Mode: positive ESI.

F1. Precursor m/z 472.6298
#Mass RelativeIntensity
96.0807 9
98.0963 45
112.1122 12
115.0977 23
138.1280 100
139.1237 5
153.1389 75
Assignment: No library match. No confident formula. By mass alone: 153.1389 C9H17N2+, 139.1237 C8H15N2+, 138.1280 C9H16N+, 112.1122 C7H14N+, 98.0963 C6H12N+, 96.0807 C6H10N+. RT 810 s.

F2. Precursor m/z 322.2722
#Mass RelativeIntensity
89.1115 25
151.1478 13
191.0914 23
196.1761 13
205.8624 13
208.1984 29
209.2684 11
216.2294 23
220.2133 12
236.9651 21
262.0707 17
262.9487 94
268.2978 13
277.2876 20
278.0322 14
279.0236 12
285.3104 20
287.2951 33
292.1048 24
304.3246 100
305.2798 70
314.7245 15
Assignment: Ion formula probably C18H37NNaO2+. Another ion of the same compound would help confirm this. RT 542 s.

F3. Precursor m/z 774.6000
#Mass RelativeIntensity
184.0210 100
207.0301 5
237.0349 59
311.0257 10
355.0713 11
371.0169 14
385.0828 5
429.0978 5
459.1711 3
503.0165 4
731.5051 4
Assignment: Ion formula probably C43H85NO8P+. RT 1261 s.

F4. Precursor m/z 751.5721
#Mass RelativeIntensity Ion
146.9822 11 C2H5NaO4P+
568.5079 100
692.5002 38 C38H72NNaO6P+ (C3H9N lost)
751.5756 3 C41H81N2NaO6P+ (precursor)
Assignment: Likely the lipid SM 36:2;O2 (C41H81N2O6P, [M+Na]+). RT 1117 s.

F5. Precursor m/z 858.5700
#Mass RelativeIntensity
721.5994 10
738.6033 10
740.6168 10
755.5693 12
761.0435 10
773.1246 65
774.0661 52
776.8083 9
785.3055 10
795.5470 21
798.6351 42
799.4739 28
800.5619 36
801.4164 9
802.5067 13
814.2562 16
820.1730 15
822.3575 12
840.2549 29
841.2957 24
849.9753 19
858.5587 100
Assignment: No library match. No confident formula. Precursor loses C4H8 to 802.5067. RT 886 s.

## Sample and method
Organism: Homo sapiens
Mass spectrometer: LTQ Velos ETD
Clinical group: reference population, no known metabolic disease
Method: LC-MS/MS lipidomics, positive mode
Material: cerebrospinal fluid
Project: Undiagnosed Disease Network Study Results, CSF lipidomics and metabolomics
